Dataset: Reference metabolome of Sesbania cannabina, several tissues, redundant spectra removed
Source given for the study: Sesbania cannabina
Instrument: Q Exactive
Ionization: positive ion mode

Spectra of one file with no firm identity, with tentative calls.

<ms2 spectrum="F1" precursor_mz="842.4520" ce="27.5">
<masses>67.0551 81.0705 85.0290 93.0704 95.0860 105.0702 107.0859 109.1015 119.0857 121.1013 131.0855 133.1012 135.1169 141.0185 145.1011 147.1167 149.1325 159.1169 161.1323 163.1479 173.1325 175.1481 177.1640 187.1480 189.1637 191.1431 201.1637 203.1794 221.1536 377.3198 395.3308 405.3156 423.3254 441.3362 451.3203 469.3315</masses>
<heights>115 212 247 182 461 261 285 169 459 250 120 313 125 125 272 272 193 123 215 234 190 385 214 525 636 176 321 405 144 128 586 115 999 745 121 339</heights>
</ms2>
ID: Tentatively CC1(C)CCC2(C(=O)OC3OC(CO)C(O)C(O)C3O)CCC3(C)C(=CCC4C5(C)CCC(OC6OC(C(=O)O)C(O)C(O)C6O)C(C)(C(=O)O)C5CCC43C)C2C1 or a related isomer (C42H64O16, [M+NH4]+).
Peak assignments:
  m/z 469.3315 C30H45O4+
  m/z 451.3203 C30H43O3+
  m/z 441.3362 C29H45O3+
  m/z 423.3254 C29H43O2+
  m/z 405.3156 C29H41O+
  m/z 395.3308 C28H43O+
  m/z 377.3198 C28H41+
  m/z 221.1536 C14H21O2+
  m/z 203.1794 C15H23+
  m/z 201.1637 C15H21+
  m/z 191.1431 C13H19O+
  m/z 189.1637 C14H21+
  m/z 187.1480 C14H19+
  m/z 177.1640 C13H21+
  m/z 175.1481 C13H19+
  m/z 173.1325 C13H17+
  m/z 163.1479 C12H19+
  m/z 161.1323 C12H17+
  m/z 159.1169 C12H15+
  m/z 149.1325 C11H17+
  m/z 147.1167 C11H15+
  m/z 145.1011 C11H13+
  m/z 141.0185 C6H5O4+
  m/z 135.1169 C10H15+
  m/z 133.1012 C10H13+
  m/z 131.0855 C10H11+
  m/z 121.1013 C9H13+
  m/z 119.0857 C9H11+
  m/z 109.1015 C8H13+
  m/z 107.0859 C8H11+
  m/z 105.0702 C8H9+
  m/z 95.0860 C7H11+
  m/z 93.0704 C7H9+
  m/z 85.0290 C4H5O2+
  m/z 81.0705 C6H9+
  m/z 67.0551 C5H7+
Chance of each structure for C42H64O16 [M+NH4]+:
  CC1(C)CCC2(C(=O)OC3OC(CO)C(O)C(O)C3O)CCC3(C)C(=CCC4C5(C)CCC(OC6OC(C(=O)O)C(O)C(O)C6O)C(C)(C(=O)O)C5CCC43C)C2C1 (0.16)
  Oleragenoside, CC1(C)CCC2(C(=O)OC3OC(CO)C(O)C(O)C3O)CCC3(C)C(=CCC4C5(C)CC(O)C(OC6OC(C(=O)O)C(O)C(O)C6O)C(C)(C=O)C5CCC43C)C2C1 (0.14)
  not listed (0.70)

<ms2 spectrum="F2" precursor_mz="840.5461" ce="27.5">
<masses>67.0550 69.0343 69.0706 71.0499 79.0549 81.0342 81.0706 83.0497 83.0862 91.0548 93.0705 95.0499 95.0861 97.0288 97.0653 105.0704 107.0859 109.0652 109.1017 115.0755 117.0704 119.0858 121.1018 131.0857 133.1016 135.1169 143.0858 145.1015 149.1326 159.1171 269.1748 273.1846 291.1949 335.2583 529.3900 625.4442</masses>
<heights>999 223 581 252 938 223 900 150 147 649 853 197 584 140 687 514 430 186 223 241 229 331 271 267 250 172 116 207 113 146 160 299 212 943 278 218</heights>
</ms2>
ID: Low-mass fragments fit 159.1171 C12H15+, 149.1326 C11H17+, 145.1015 C11H13+, 143.0858 C11H11+, 135.1169 C10H15+, 133.1016 C10H13+, 131.0857 C10H11+, 121.1018 C9H13+, 119.0858 C9H11+, 117.0704 C9H9+, 115.0755 C6H11O2+, 109.1017 C8H13+, 109.0652 C7H9O+, 107.0859 C8H11+, 105.0704 C8H9+, 97.0653 C6H9O+, 97.0288 C5H5O2+, 95.0861 C7H11+, 93.0705 C7H9+, 91.0548 C7H7+, 83.0497 C5H7O+. Often a marker: 91.0548 (benzyl or tropylium); isomers are possible. No confident formula. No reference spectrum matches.

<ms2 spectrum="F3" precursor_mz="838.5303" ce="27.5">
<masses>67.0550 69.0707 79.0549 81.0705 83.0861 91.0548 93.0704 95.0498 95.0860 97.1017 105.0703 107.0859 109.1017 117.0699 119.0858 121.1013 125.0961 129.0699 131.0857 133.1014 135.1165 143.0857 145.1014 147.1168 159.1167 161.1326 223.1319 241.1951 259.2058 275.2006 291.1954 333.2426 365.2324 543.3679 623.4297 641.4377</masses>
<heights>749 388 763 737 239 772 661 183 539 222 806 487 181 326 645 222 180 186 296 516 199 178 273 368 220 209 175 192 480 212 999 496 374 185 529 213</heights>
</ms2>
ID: Best ion formula, uncertain: C45H76NO13+.
Peak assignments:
  m/z 543.3679 C33H51O6+
  m/z 365.2324 C21H33O5+
  m/z 333.2426 C21H33O3+
  m/z 291.1954 C18H27O3+
  m/z 275.2006 C18H27O2+
  m/z 259.2058 C18H27O+
  m/z 241.1951 C18H25+
  m/z 161.1326 C12H17+
  m/z 159.1167 C12H15+
  m/z 147.1168 C11H15+
  m/z 145.1014 C11H13+
  m/z 143.0857 C11H11+
  m/z 135.1165 C10H15+
  m/z 133.1014 C10H13+
  m/z 131.0857 C10H11+
  m/z 129.0699 C10H9+
  m/z 125.0961 C8H13O+
  m/z 121.1013 C9H13+
  m/z 119.0858 C9H11+
  m/z 117.0699 C9H9+
  m/z 109.1017 C8H13+
  m/z 107.0859 C8H11+
  m/z 105.0703 C8H9+
  m/z 97.1017 C7H13+
  m/z 95.0860 C7H11+
  m/z 95.0498 C6H7O+
  m/z 93.0704 C7H9+
  m/z 91.0548 C7H7+
  m/z 83.0861 C6H11+
  m/z 81.0705 C6H9+
  m/z 79.0549 C6H7+
  m/z 69.0707 C5H9+
  m/z 67.0550 C5H7+

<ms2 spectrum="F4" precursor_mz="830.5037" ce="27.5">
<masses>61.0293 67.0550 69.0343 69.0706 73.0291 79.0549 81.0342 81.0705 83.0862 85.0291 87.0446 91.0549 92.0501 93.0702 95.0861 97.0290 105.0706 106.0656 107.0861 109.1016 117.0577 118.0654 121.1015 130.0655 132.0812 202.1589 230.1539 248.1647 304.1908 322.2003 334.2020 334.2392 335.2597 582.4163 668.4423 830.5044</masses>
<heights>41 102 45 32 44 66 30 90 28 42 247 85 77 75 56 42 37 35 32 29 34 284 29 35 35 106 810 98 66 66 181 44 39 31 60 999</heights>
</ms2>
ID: Low-mass fragments fit 118.0654 C8H8N+, 95.0861 C7H11+, 93.0702 C7H9+, 92.0501 C6H6N+, 87.0446 C4H7O2+, 81.0705 C6H9+. No confident formula. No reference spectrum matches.

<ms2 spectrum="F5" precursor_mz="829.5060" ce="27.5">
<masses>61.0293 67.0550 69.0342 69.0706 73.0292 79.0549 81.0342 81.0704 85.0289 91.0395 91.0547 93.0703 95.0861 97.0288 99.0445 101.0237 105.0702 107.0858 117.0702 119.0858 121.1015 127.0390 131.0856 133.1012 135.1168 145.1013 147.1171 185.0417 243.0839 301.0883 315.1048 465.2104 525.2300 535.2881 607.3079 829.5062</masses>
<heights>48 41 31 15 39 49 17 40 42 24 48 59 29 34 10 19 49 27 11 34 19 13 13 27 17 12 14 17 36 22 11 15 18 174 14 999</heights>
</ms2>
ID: Low-mass fragments fit 147.1171 C11H15+, 145.1013 C11H13+, 135.1168 C10H15+, 133.1012 C10H13+, 131.0856 C10H11+, 127.0390 C6H7O3+, 121.1015 C9H13+, 119.0858 C9H11+, 117.0702 C9H9+, 107.0858 C8H11+, 105.0702 C8H9+, 101.0237 C4H5O3+, 99.0445 C5H7O2+, 97.0288 C5H5O2+, 95.0861 C7H11+, 93.0703 C7H9+, 91.0547 C7H7+, 91.0395 C3H7O3+, 85.0289 C4H5O2+, 81.0704 C6H9+. Often a marker: 91.0547 (benzyl or tropylium); isomers are possible. No confident formula. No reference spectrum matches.

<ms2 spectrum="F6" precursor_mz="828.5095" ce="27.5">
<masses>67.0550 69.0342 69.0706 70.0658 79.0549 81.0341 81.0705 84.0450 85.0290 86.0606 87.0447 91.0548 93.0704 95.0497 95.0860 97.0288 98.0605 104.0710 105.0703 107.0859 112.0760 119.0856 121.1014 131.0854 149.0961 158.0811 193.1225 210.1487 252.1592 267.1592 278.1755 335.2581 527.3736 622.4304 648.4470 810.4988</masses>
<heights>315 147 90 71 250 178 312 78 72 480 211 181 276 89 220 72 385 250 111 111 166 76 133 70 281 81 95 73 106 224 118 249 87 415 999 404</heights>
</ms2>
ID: Losses from the precursor: H2O to 810.4988, C6H12O6 to 648.4470. Low-mass fragments fit 158.0811 C7H12NO3+, 149.0961 C10H13O+, 131.0854 C10H11+, 121.1014 C9H13+, 119.0856 C9H11+, 112.0760 C6H10NO+, 107.0859 C8H11+, 105.0703 C8H9+, 104.0710 C4H10NO2+, 98.0605 C5H8NO+, 97.0288 C5H5O2+, 95.0860 C7H11+, 95.0497 C6H7O+, 93.0704 C7H9+, 91.0548 C7H7+, 87.0447 C4H7O2+, 86.0606 C4H8NO+, 85.0290 C4H5O2+, 84.0450 C4H6NO+, 81.0705 C6H9+. Often a marker: 91.0548 (benzyl or tropylium); isomers are possible. No confident formula. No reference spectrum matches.

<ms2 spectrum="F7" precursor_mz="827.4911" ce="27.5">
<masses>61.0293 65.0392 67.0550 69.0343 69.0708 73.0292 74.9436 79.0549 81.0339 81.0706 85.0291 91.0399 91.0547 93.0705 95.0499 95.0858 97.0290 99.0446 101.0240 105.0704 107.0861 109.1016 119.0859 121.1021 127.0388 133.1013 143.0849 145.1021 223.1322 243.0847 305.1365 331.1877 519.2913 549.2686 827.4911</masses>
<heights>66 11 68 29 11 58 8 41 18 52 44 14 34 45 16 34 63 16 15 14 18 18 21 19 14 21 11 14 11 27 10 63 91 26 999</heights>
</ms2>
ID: Likely formula C45H72O12 ([M+Na]+, ion C45H72NaO12+).
Peak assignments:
  m/z 827.4911 C45H72NaO12+ (precursor)
  m/z 519.2913 C27H44NaO8+
  m/z 331.1877 C18H28NaO4+
  m/z 305.1365 C15H22NaO5+
  m/z 243.0847 C9H16NaO6+
  m/z 223.1322 C13H19O3+
  m/z 145.1021 C11H13+
  m/z 143.0849 C11H11+
  m/z 133.1013 C10H13+
  m/z 127.0388 C6H7O3+
  m/z 121.1021 C9H13+
  m/z 119.0859 C9H11+
  m/z 109.1016 C8H13+
  m/z 107.0861 C8H11+
  m/z 105.0704 C8H9+
  m/z 101.0240 C4H5O3+
  m/z 99.0446 C5H7O2+
  m/z 97.0290 C5H5O2+
  m/z 95.0858 C7H11+
  m/z 95.0499 C6H7O+
  m/z 93.0705 C7H9+
  m/z 91.0547 C7H7+
  m/z 91.0399 C3H7O3+
  m/z 85.0291 C4H5O2+
  m/z 81.0706 C6H9+
  m/z 81.0339 C5H5O+
  m/z 79.0549 C6H7+
  m/z 73.0292 C3H5O2+
  m/z 69.0708 C5H9+
  m/z 69.0343 C4H5O+
  m/z 67.0550 C5H7+
  m/z 65.0392 C5H5+
  m/z 61.0293 C2H5O2+

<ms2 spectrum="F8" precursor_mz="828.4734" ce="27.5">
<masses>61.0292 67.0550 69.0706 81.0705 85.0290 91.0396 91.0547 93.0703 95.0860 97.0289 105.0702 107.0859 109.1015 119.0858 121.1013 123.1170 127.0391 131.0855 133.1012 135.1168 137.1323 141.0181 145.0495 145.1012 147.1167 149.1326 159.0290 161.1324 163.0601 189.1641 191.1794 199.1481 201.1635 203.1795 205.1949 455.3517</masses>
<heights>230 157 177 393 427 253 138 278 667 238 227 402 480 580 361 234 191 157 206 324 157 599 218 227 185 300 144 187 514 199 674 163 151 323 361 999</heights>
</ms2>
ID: Tentatively CC1(C)CCC2(C(=O)O)CCC3(C)C(=CCC4C5(C)CCC(OC6OC(CO)C(O)C(O)C6OC6OC(C(=O)OO)C(O)C(O)C6O)C(C)(C)C5CCC43C)C2C1 or a related isomer (C42H66O15, [M+NH4]+). Class: Prenol lipids.
Peak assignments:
  m/z 455.3517 C30H47O3+
  m/z 205.1949 C15H25+
  m/z 203.1795 C15H23+
  m/z 201.1635 C15H21+
  m/z 199.1481 C15H19+
  m/z 191.1794 C14H23+
  m/z 189.1641 C14H21+
  m/z 163.0601 C6H11O5+
  m/z 161.1324 C12H17+
  m/z 159.0290 C6H7O5+
  m/z 149.1326 C11H17+
  m/z 147.1167 C11H15+
  m/z 145.1012 C11H13+
  m/z 145.0495 C6H9O4+
  m/z 141.0181 C6H5O4+
  m/z 137.1323 C10H17+
  m/z 135.1168 C10H15+
  m/z 133.1012 C10H13+
  m/z 131.0855 C10H11+
  m/z 127.0391 C6H7O3+
  m/z 123.1170 C9H15+
  m/z 121.1013 C9H13+
  m/z 119.0858 C9H11+
  m/z 109.1015 C8H13+
  m/z 107.0859 C8H11+
  m/z 105.0702 C8H9+
  m/z 97.0289 C5H5O2+
  m/z 95.0860 C7H11+
  m/z 93.0703 C7H9+
  m/z 91.0547 C7H7+
  m/z 91.0396 C3H7O3+
  m/z 85.0290 C4H5O2+
  m/z 81.0705 C6H9+
  m/z 69.0706 C5H9+
  m/z 67.0550 C5H7+
  m/z 61.0292 C2H5O2+

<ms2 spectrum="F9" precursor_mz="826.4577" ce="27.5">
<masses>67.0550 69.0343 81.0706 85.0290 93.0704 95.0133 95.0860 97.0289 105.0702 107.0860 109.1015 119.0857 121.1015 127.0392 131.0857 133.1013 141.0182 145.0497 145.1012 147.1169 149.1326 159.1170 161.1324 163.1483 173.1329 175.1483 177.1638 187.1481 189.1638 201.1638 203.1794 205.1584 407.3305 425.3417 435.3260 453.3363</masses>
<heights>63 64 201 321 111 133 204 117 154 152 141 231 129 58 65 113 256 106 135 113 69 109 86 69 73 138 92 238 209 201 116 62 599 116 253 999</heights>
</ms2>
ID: Tentatively CC1(C)CCC2(C(=O)OC3OC(CO)C(O)C(O)C3O)CCC3(C)C(=CCC4C5(C)CCC(OC6OC(C(=O)O)C(O)C(O)C6O)C(C)(C=O)C5CCC43C)C2C1 or a related isomer (C42H64O15, [M+NH4]+). Class: Prenol lipids.
Peak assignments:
  m/z 453.3363 C30H45O3+
  m/z 435.3260 C30H43O2+
  m/z 425.3417 C29H45O2+
  m/z 407.3305 C29H43O+
  m/z 205.1584 C14H21O+
  m/z 203.1794 C15H23+
  m/z 201.1638 C15H21+
  m/z 189.1638 C14H21+
  m/z 187.1481 C14H19+
  m/z 177.1638 C13H21+
  m/z 175.1483 C13H19+
  m/z 173.1329 C13H17+
  m/z 163.1483 C12H19+
  m/z 161.1324 C12H17+
  m/z 159.1170 C12H15+
  m/z 149.1326 C11H17+
  m/z 147.1169 C11H15+
  m/z 145.1012 C11H13+
  m/z 145.0497 C6H9O4+
  m/z 141.0182 C6H5O4+
  m/z 133.1013 C10H13+
  m/z 131.0857 C10H11+
  m/z 127.0392 C6H7O3+
  m/z 121.1015 C9H13+
  m/z 119.0857 C9H11+
  m/z 109.1015 C8H13+
  m/z 107.0860 C8H11+
  m/z 105.0702 C8H9+
  m/z 97.0289 C5H5O2+
  m/z 95.0860 C7H11+
  m/z 95.0133 C5H3O2+
  m/z 93.0704 C7H9+
  m/z 85.0290 C4H5O2+
  m/z 81.0706 C6H9+
  m/z 69.0343 C4H5O+
  m/z 67.0550 C5H7+

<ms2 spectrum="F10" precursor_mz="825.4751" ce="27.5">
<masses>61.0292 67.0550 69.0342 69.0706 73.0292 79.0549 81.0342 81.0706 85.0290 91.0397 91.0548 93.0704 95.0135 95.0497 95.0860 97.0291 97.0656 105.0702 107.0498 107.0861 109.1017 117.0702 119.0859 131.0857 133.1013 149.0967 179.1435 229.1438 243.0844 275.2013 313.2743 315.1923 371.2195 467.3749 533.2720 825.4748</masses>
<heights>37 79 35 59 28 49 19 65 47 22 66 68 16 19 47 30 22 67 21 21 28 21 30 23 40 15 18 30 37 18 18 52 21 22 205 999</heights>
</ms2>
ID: Low-mass fragments fit 149.0967 C10H13O+, 133.1013 C10H13+, 131.0857 C10H11+, 119.0859 C9H11+, 117.0702 C9H9+, 109.1017 C8H13+, 107.0861 C8H11+, 105.0702 C8H9+, 95.0860 C7H11+, 95.0497 C6H7O+, 93.0704 C7H9+, 91.0548 C7H7+, 85.0290 C4H5O2+. Often a marker: 91.0548 (benzyl or tropylium); isomers are possible. No confident formula. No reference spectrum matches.

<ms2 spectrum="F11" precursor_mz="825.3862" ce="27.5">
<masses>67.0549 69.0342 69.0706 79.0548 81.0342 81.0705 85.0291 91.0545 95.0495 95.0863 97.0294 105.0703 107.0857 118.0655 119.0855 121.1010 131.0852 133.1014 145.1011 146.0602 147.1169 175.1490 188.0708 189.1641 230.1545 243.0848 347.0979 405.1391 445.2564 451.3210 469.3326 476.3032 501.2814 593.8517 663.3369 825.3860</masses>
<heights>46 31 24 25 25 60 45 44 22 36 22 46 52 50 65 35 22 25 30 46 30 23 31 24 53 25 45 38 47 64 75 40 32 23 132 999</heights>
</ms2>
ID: Losses from the precursor: C12H20O10 to 501.2814. Low-mass fragments fit 147.1169 C11H15+, 145.1011 C11H13+, 133.1014 C10H13+, 131.0852 C10H11+, 121.1010 C9H13+, 119.0855 C9H11+, 118.0655 C8H8N+, 107.0857 C8H11+, 105.0703 C8H9+, 95.0495 C6H7O+, 91.0545 C7H7+. Often a marker: 91.0545 (benzyl or tropylium); isomers are possible. No confident formula. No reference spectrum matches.

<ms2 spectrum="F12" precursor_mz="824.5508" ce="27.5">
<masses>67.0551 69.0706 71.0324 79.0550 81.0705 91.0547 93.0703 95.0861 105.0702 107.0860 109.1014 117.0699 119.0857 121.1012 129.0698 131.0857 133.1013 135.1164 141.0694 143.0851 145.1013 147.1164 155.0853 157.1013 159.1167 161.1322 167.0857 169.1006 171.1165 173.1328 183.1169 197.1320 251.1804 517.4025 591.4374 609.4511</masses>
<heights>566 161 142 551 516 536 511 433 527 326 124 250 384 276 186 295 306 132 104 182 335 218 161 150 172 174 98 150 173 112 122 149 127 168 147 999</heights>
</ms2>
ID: Best ion formula, uncertain: C45H78NO12+.
Peak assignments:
  m/z 251.1804 C19H23+
  m/z 197.1320 C15H17+
  m/z 183.1169 C14H15+
  m/z 173.1328 C13H17+
  m/z 171.1165 C13H15+
  m/z 169.1006 C13H13+
  m/z 167.0857 C13H11+
  m/z 161.1322 C12H17+
  m/z 159.1167 C12H15+
  m/z 157.1013 C12H13+
  m/z 155.0853 C12H11+
  m/z 147.1164 C11H15+
  m/z 145.1013 C11H13+
  m/z 143.0851 C11H11+
  m/z 141.0694 C11H9+
  m/z 135.1164 C10H15+
  m/z 133.1013 C10H13+
  m/z 131.0857 C10H11+
  m/z 129.0698 C10H9+
  m/z 121.1012 C9H13+
  m/z 119.0857 C9H11+
  m/z 117.0699 C9H9+
  m/z 109.1014 C8H13+
  m/z 107.0860 C8H11+
  m/z 105.0702 C8H9+
  m/z 95.0861 C7H11+
  m/z 93.0703 C7H9+
  m/z 91.0547 C7H7+
  m/z 81.0705 C6H9+
  m/z 79.0550 C6H7+
  m/z 69.0706 C5H9+
  m/z 67.0551 C5H7+

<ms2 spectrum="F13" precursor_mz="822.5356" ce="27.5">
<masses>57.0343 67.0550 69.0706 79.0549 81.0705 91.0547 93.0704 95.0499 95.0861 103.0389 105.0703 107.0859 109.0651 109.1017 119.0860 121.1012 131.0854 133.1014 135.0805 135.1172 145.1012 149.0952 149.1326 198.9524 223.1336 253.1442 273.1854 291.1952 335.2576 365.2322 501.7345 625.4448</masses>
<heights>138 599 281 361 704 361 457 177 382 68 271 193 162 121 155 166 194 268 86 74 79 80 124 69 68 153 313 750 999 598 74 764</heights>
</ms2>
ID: Likely formula C45H72O12 ([M+NH4]+, ion C45H76NO12+).
Peak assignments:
  m/z 625.4448 C39H61O6+
  m/z 365.2322 C21H33O5+
  m/z 335.2576 C21H35O3+
  m/z 291.1952 C18H27O3+
  m/z 273.1854 C18H25O2+
  m/z 253.1442 C14H21O4+
  m/z 223.1336 C13H19O3+
  m/z 149.1326 C11H17+
  m/z 149.0952 C10H13O+
  m/z 145.1012 C11H13+
  m/z 135.1172 C10H15+
  m/z 135.0805 C9H11O+
  m/z 133.1014 C10H13+
  m/z 131.0854 C10H11+
  m/z 121.1012 C9H13+
  m/z 119.0860 C9H11+
  m/z 109.1017 C8H13+
  m/z 109.0651 C7H9O+
  m/z 107.0859 C8H11+
  m/z 105.0703 C8H9+
  m/z 103.0389 C4H7O3+
  m/z 95.0861 C7H11+
  m/z 95.0499 C6H7O+
  m/z 93.0704 C7H9+
  m/z 91.0547 C7H7+
  m/z 81.0705 C6H9+
  m/z 79.0549 C6H7+
  m/z 69.0706 C5H9+
  m/z 67.0550 C5H7+
  m/z 57.0343 C3H5O+

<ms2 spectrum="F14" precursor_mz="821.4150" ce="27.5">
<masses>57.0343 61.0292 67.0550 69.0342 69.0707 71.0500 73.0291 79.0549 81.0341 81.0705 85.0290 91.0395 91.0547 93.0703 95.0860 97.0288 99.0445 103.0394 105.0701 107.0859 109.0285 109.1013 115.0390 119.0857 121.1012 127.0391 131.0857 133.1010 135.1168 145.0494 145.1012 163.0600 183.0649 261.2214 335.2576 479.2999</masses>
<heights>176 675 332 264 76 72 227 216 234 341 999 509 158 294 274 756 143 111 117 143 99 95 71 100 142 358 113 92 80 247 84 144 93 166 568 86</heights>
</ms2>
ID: Best ion formula, uncertain: C39H65O18+.
Peak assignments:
  m/z 479.2999 C27H43O7+
  m/z 335.2576 C21H35O3+
  m/z 261.2214 C18H29O+
  m/z 183.0649 C9H11O4+
  m/z 163.0600 C6H11O5+
  m/z 145.1012 C11H13+
  m/z 145.0494 C6H9O4+
  m/z 135.1168 C10H15+
  m/z 133.1010 C10H13+
  m/z 131.0857 C10H11+
  m/z 127.0391 C6H7O3+
  m/z 121.1012 C9H13+
  m/z 119.0857 C9H11+
  m/z 115.0390 C5H7O3+
  m/z 109.1013 C8H13+
  m/z 109.0285 C6H5O2+
  m/z 107.0859 C8H11+
  m/z 105.0701 C8H9+
  m/z 103.0394 C4H7O3+
  m/z 99.0445 C5H7O2+
  m/z 97.0288 C5H5O2+
  m/z 95.0860 C7H11+
  m/z 93.0703 C7H9+
  m/z 91.0547 C7H7+
  m/z 91.0395 C3H7O3+
  m/z 85.0290 C4H5O2+
  m/z 81.0705 C6H9+
  m/z 81.0341 C5H5O+
  m/z 79.0549 C6H7+
  m/z 73.0291 C3H5O2+
  m/z 71.0500 C4H7O+
  m/z 69.0707 C5H9+
  m/z 69.0342 C4H5O+
  m/z 67.0550 C5H7+
  m/z 61.0292 C2H5O2+
  m/z 57.0343 C3H5O+

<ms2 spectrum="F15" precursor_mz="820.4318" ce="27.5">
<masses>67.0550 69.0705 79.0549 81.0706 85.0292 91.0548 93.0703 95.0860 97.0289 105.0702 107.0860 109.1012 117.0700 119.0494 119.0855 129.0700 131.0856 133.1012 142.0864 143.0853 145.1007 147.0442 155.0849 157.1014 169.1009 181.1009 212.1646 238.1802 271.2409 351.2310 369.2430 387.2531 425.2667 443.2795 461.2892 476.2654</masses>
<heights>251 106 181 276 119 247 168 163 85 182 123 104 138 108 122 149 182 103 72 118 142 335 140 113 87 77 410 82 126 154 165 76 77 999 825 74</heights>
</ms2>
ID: Best ion formula, uncertain: C39H66NO17+.
Peak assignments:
  m/z 476.2654 C26H38NO7+
  m/z 461.2892 C27H41O6+
  m/z 443.2795 C27H39O5+
  m/z 387.2531 C24H35O4+
  m/z 369.2430 C24H33O3+
  m/z 351.2310 C24H31O2+
  m/z 238.1802 C14H24NO2+
  m/z 212.1646 C12H22NO2+
  m/z 181.1009 C14H13+
  m/z 169.1009 C13H13+
  m/z 157.1014 C12H13+
  m/z 155.0849 C12H11+
  m/z 147.0442 C9H7O2+
  m/z 145.1007 C11H13+
  m/z 143.0853 C11H11+
  m/z 133.1012 C10H13+
  m/z 131.0856 C10H11+
  m/z 129.0700 C10H9+
  m/z 119.0855 C9H11+
  m/z 119.0494 C8H7O+
  m/z 117.0700 C9H9+
  m/z 109.1012 C8H13+
  m/z 107.0860 C8H11+
  m/z 105.0702 C8H9+
  m/z 97.0289 C5H5O2+
  m/z 95.0860 C7H11+
  m/z 93.0703 C7H9+
  m/z 91.0548 C7H7+
  m/z 85.0292 C4H5O2+
  m/z 81.0706 C6H9+
  m/z 79.0549 C6H7+
  m/z 69.0705 C5H9+
  m/z 67.0550 C5H7+

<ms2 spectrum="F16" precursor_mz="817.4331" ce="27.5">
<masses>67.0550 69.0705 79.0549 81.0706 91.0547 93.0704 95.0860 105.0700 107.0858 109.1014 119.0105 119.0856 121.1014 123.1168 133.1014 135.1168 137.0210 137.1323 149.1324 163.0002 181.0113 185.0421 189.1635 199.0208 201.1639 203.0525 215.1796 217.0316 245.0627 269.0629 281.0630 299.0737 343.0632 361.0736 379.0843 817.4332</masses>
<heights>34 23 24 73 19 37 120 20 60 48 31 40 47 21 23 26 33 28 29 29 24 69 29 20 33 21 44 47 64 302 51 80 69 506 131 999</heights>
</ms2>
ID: [M+Na]+ of C42H66O14; probably Zingibroside R1, CC1(C)CCC2(C(=O)O)CCC3(C)C(=CCC4C5(C)CCC(OC6OC(C(=O)O)C(O)C(O)C6OC6OC(CO)C(O)C(O)C6O)C(C)(C)C5CCC43C)C2C1 or a near isomer.
Peak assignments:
  m/z 817.4332 C42H66NaO14+ (precursor)
  m/z 379.0843 C12H20NaO12+
  m/z 361.0736 C12H18NaO11+
  m/z 343.0632 C12H16NaO10+
  m/z 299.0737 C11H16NaO8+
  m/z 281.0630 C11H14NaO7+
  m/z 269.0629 C10H14NaO7+
  m/z 245.0627 C8H14NaO7+
  m/z 217.0316 C6H10NaO7+
  m/z 215.1796 C16H23+
  m/z 203.0525 C6H12NaO6+
  m/z 201.1639 C15H21+
  m/z 189.1635 C14H21+
  m/z 185.0421 C6H10NaO5+
  m/z 181.0113 C6H6NaO5+
  m/z 163.0002 C6H4NaO4+
  m/z 149.1324 C11H17+
  m/z 137.1323 C10H17+
  m/z 137.0210 C5H6NaO3+
  m/z 135.1168 C10H15+
  m/z 133.1014 C10H13+
  m/z 123.1168 C9H15+
  m/z 121.1014 C9H13+
  m/z 119.0856 C9H11+
  m/z 119.0105 C5H4NaO2+
  m/z 109.1014 C8H13+
  m/z 107.0858 C8H11+
  m/z 95.0860 C7H11+
  m/z 93.0704 C7H9+
  m/z 81.0706 C6H9+
  m/z 79.0549 C6H7+
  m/z 69.0705 C5H9+
  m/z 67.0550 C5H7+
Chance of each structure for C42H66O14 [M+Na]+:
  Zingibroside R1, CC1(C)CCC2(C(=O)O)CCC3(C)C(=CCC4C5(C)CCC(OC6OC(C(=O)O)C(O)C(O)C6OC6OC(CO)C(O)C(O)C6O)C(C)(C)C5CCC43C)C2C1 (0.22)
  CC1(C)CCC2(C(=O)O)CCC3(C)C(=CCC4C5(C)CCC(OC6OC(C(=O)O)C(O)C(OC7OC(CO)C(O)C(O)C7O)C6O)C(C)(C)C5CCC43C)C2C1 (0.04)
  not listed (0.74)
